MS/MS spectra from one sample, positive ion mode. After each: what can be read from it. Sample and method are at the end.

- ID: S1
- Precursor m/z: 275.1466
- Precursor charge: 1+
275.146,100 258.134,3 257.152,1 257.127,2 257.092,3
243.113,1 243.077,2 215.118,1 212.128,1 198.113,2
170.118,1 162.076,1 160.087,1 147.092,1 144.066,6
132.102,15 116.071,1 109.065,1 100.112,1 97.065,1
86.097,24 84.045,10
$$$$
Fragments with one fitting formula: 132.102 C6H14NO2+, 116.071 C5H10NO2+, 100.112 C6H14N+, 86.097 C5H12N+, 84.045 C4H6NO+. Commonly read as 86.097 (leucine or isoleucine immonium), 84.045 (glutamate or glutamine fragment), though other structures fit. Formula: undetermined. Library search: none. Eluted at 3.2 min.

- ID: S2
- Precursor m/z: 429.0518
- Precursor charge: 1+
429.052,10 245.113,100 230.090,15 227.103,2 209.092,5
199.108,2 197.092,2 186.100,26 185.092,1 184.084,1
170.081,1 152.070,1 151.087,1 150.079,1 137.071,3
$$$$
Candidate ion formulas, none certain: C17H18ClN2O7S+, score 0.48. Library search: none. Eluted at 2.2 min.

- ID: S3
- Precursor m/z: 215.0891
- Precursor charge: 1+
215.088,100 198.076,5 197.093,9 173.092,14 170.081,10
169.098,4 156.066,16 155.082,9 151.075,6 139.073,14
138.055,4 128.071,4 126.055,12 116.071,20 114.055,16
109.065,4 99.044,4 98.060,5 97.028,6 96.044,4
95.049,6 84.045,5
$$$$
Fragments with one fitting formula: 173.092 C7H13N2O3+, 170.081 C8H12NO3+, 169.098 C8H13N2O2+, 156.066 C7H10NO3+, 155.082 C7H11N2O2+, 138.055 C7H8NO2+, 98.060 C5H8NO+, 96.044 C5H6NO+, 84.045 C4H6NO+. Commonly read as 84.045 (glutamate or glutamine fragment), though other structures fit. Formula: undetermined. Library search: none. Eluted at 1.0 min.

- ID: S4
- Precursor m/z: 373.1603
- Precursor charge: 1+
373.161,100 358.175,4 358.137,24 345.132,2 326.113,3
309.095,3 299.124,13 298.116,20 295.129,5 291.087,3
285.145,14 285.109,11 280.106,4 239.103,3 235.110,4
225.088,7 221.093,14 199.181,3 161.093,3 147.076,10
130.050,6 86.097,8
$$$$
Candidate ion formulas, none certain: C16H25N2O8+, score 0.85. If right, neutral C16H24N2O8, [M+H]+. Assuming C16H25N2O8+: peaks explained: 299.124 C13H19N2O6+, 295.129 C14H19N2O5+, 291.087 C15H15O6+, 285.145 C13H21N2O5+, 285.109 C12H17N2O6+, 239.103 C11H15N2O4+, 225.088 C10H13N2O4+, 221.093 C11H13N2O3+, 147.076 C5H11N2O3+, 130.050 C5H8NO3+, 86.097 C5H12N+. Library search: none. Eluted at 2.8 min.

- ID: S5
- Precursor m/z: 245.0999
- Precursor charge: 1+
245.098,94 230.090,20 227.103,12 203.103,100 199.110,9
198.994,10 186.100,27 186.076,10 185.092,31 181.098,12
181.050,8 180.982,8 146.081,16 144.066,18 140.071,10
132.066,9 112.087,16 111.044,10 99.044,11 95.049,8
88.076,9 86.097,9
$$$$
Fragments with one fitting formula: 140.071 C7H10NO2+, 112.087 C5H10N3+, 95.049 C6H7O+, 88.076 C4H10NO+, 86.097 C5H12N+. Formula: undetermined. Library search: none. Eluted at 1.2 min.

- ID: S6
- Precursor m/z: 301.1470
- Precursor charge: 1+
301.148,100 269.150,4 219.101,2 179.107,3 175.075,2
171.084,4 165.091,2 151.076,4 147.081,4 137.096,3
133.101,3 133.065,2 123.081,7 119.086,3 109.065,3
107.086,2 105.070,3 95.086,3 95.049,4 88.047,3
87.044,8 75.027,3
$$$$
Fragments with one fitting formula: 165.091 C10H13O2+, 151.076 C9H11O2+, 137.096 C9H13O+, 133.101 C10H13+, 123.081 C8H11O+, 119.086 C9H11+, 109.065 C7H9O+, 107.086 C8H11+, 105.070 C8H9+, 95.086 C7H11+, 95.049 C6H7O+, 87.044 C4H7O2+. Formula: undetermined. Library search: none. Eluted at 3.6 min.

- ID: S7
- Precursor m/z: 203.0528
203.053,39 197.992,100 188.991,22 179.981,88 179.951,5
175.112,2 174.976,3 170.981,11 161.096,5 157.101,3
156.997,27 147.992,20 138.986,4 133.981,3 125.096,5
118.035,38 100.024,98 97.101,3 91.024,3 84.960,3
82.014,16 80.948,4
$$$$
Best ion formula, uncertain: C6H12NaO6+. This scan alone may not settle the call. Some main peaks are unassigned, so the spectrum may be mixed. Eluted at 0.8 min.

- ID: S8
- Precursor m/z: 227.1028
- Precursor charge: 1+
227.104,100 [C10H15N2O4+ precursor] 210.076,7 [C10H12NO4+ (loss of NH3)] 209.130,8 209.094,12 209.058,3
182.081,5 [C9H12NO3+ (loss of CH3NO)] 181.098,5 [C9H13N2O2+ (loss of CH2O2)] 168.102,5 [C9H14NO2+ (loss of CHNO2)] 168.066,3 [C8H10NO3+ (loss of C2H5NO)] 167.082,5 [C8H11N2O2+ (loss of C2H4O2)]
167.070,4 [C9H11O3+ (loss of CH4N2O)] 152.071,4 [C8H10NO2+ (loss of C2H5NO2)] 150.091,4 [C9H12NO+ (loss of CH3NO3)] 136.076,4 [C8H10NO+ (loss of C2H5NO3)] 128.042,4
121.101,3 [C9H13+ (loss of CH2N2O4)] 114.055,6 [C5H8NO2+ (loss of C5H7NO2)] 111.044,3 [C6H7O2+ (loss of C4H8N2O2)] 109.065,4 [C7H9O+ (loss of C3H6N2O3)] 93.070,3 [C7H9+ (loss of C3H6N2O4)]
86.060,18 [C4H8NO+ (loss of C6H7NO3)] 84.081,10 [C5H10N+ (loss of C5H5NO4)]
$$$$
Ion C10H15N2O4+, likely [M+H]+ of C10H14N2O4; structure open. Eluted at 1.0 min.

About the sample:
Source given for the study: environmental samples
Mass spectrometer: Q Exactive
Study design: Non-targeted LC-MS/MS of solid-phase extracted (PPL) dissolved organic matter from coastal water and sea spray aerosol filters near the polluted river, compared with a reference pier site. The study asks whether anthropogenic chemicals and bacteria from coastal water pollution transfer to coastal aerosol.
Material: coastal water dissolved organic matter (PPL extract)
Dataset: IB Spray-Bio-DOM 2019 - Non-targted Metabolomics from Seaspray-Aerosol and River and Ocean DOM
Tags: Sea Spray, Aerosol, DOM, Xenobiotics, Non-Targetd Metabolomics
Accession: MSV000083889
